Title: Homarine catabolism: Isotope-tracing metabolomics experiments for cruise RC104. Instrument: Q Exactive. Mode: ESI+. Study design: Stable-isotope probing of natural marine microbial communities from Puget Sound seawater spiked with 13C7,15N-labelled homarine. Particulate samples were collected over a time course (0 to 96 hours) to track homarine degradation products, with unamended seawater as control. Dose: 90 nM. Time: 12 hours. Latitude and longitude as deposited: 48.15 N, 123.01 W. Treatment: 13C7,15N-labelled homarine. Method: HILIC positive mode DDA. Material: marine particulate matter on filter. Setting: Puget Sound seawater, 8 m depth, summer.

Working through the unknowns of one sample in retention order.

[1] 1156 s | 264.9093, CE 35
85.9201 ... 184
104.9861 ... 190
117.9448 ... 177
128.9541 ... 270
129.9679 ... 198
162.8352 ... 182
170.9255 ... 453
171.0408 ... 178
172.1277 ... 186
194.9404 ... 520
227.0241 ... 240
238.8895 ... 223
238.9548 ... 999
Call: Reads as inorganic or metal-containing ion. (p = 0.65)

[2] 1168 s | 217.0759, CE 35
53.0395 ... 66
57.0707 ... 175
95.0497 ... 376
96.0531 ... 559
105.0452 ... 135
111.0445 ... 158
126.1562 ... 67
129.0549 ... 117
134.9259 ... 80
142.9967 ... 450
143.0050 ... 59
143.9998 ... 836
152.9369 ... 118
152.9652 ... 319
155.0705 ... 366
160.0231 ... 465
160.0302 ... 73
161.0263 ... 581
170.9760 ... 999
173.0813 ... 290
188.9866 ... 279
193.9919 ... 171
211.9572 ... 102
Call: Small ions: 155.0705 C8H11O3+, 111.0445 C6H7O2+, 95.0497 C6H7O+. The spectrum may be mixed.

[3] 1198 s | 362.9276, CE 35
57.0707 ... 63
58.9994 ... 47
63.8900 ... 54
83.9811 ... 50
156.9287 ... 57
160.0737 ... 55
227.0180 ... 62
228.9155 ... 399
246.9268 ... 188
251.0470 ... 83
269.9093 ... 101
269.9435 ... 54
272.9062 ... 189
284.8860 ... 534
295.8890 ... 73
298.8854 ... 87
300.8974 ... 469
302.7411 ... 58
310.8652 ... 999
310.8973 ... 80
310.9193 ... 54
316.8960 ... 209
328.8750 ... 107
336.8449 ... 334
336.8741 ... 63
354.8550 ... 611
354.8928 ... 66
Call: Reads as inorganic or metal-containing ion. (p = 0.80)

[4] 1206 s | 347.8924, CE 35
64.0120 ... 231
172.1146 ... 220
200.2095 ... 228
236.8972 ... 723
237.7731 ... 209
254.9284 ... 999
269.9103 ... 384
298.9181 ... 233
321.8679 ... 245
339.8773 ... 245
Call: Reads as inorganic or metal-containing ion. (p = 0.65)

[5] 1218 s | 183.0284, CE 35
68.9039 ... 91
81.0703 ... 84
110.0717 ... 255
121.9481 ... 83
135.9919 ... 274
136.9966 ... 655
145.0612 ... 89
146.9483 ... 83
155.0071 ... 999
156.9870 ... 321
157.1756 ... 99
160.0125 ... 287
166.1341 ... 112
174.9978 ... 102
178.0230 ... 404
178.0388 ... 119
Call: Not annotated. The spectrum may be mixed.

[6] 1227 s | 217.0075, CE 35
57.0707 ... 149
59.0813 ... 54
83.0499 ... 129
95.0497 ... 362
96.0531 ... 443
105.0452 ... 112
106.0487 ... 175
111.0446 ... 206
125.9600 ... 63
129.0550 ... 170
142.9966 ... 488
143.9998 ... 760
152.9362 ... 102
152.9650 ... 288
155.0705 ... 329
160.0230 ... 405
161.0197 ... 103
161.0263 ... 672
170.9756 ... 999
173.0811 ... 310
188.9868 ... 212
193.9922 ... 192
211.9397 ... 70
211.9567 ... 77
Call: No annotation. The spectrum may be mixed.

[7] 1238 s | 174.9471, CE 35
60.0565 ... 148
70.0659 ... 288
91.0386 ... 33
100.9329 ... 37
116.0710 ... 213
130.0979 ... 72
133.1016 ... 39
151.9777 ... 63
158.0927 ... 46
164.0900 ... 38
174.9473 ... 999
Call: Unknown. The spectrum may be mixed.

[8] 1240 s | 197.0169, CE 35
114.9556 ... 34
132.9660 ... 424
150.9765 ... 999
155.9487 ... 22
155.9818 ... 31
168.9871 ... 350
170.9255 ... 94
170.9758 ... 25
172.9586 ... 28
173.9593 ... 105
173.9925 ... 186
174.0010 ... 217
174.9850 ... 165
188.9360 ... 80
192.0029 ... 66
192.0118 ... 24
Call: Reads as inorganic or metal-containing ion. (p = 0.80) The spectrum may be mixed.

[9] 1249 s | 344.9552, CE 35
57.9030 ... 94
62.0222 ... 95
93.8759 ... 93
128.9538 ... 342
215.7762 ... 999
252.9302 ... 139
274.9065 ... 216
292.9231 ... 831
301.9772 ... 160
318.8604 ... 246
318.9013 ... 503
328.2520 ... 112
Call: Reads as inorganic or metal-containing ion. (p = 0.80)

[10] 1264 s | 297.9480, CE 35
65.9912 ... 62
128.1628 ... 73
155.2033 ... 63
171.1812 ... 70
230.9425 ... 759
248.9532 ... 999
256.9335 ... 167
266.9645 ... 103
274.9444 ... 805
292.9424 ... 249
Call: Reads as inorganic or metal-containing ion. (p = 0.80)

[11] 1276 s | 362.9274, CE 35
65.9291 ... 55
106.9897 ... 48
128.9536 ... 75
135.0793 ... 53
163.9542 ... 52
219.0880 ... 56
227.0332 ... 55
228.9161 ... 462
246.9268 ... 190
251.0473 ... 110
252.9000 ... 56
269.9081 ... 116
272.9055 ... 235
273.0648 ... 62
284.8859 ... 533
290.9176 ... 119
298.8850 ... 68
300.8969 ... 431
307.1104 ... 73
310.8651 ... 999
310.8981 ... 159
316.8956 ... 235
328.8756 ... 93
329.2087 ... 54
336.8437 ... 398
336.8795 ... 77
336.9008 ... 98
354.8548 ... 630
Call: Reads as inorganic or metal-containing ion. (p = 0.80)

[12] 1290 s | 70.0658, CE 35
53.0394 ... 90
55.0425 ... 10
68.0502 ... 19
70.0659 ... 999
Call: Ion formula probably C4H8N+. (p = 0.63).
Annotated peaks: 70.0659 C4H8N+ precursor; 53.0394 C4H5+ loss of NH3

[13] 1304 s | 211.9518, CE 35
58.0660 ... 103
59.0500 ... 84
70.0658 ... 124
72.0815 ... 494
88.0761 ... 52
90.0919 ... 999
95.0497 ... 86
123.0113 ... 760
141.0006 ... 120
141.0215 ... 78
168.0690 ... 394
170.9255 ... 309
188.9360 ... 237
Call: Not annotated. The spectrum may be mixed.

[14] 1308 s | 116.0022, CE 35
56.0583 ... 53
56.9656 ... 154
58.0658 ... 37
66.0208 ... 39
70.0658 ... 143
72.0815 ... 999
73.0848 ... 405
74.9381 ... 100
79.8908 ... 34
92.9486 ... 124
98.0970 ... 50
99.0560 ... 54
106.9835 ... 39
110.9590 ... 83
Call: Not annotated.

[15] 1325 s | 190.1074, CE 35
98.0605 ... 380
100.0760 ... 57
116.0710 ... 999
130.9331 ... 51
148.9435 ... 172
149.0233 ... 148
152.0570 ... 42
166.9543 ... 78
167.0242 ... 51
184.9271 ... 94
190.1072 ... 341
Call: Ion formula probably C8H16NO4+. The call may need more than this one scan. (p = 0.84).
Annotated peaks: 190.1072 C8H16NO4+ precursor; 116.0710 C5H10NO2+ loss of C3H6O2; 100.0760 C5H10NO+ loss of C3H6O3; 98.0605 C5H8NO+ loss of C3H8O3

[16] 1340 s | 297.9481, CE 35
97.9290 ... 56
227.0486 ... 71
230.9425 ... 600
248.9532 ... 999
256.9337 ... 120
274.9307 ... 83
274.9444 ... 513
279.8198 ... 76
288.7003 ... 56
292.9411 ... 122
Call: Reads as inorganic or metal-containing ion. (p = 0.80)
